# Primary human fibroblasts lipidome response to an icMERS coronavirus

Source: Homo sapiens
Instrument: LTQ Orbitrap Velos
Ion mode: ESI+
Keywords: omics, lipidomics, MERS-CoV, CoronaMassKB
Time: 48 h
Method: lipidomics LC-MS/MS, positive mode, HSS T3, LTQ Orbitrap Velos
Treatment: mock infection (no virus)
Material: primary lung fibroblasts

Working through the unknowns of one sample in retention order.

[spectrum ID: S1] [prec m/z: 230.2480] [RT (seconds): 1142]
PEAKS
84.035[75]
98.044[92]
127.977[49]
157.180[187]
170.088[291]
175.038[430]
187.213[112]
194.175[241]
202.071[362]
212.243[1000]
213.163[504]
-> Ion formula probably C14H32NO+. Some main peaks are unassigned, so the spectrum may be mixed.

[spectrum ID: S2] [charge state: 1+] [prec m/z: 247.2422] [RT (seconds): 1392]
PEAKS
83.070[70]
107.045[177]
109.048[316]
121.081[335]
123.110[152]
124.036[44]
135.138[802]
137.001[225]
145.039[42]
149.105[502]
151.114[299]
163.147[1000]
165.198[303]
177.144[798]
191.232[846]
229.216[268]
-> Composition C18H31+; not identified further. This scan alone may not settle the call. Some main peaks are unassigned, so the spectrum may be mixed.

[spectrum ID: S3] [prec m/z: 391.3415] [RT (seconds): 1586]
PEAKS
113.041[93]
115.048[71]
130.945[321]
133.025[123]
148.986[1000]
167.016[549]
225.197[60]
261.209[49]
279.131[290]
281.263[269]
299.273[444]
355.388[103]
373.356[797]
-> Composition C22H47O5+; not identified further. This scan alone may not settle the call. Some main peaks are unassigned, so the spectrum may be mixed.

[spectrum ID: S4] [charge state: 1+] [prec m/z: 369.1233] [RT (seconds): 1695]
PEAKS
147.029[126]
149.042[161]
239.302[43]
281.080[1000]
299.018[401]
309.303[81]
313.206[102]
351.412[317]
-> Reads as siloxane background ion. This scan alone may not settle the call. (p = 0.93)

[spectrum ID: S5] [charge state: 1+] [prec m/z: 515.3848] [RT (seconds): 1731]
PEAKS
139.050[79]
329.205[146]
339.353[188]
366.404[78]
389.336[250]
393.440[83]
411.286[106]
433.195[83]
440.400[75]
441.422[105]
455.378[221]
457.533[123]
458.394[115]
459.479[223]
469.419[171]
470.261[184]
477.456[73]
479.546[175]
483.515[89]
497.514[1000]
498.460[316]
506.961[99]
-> Mass differences fit C6H8O6 to 339.353. Small ions: 139.050 C6H7N2O2+.

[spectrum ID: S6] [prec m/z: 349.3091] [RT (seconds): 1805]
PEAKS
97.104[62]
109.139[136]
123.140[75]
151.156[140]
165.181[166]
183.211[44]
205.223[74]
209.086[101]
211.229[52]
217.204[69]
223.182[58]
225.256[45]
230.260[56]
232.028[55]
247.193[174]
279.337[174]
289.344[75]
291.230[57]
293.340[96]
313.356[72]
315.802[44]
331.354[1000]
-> Composition C23H41O2+; not identified further. This scan alone may not settle the call. Some main peaks are unassigned, so the spectrum may be mixed.

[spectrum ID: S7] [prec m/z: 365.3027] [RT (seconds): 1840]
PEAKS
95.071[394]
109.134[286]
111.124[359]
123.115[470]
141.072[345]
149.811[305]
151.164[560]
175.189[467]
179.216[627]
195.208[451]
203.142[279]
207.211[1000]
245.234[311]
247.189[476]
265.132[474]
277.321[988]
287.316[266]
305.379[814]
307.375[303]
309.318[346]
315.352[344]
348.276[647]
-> Ion formula probably C23H41O3+. This scan alone may not settle the call. Some main peaks are unassigned, so the spectrum may be mixed.

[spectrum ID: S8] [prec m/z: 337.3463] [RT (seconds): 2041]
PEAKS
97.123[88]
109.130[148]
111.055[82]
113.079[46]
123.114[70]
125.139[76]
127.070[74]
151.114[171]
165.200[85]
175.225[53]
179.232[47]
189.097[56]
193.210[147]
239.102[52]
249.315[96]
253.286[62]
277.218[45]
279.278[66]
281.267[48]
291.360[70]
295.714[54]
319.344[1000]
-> Composition C23H45O+; not identified further. This scan alone may not settle the call. Some main peaks are unassigned, so the spectrum may be mixed.
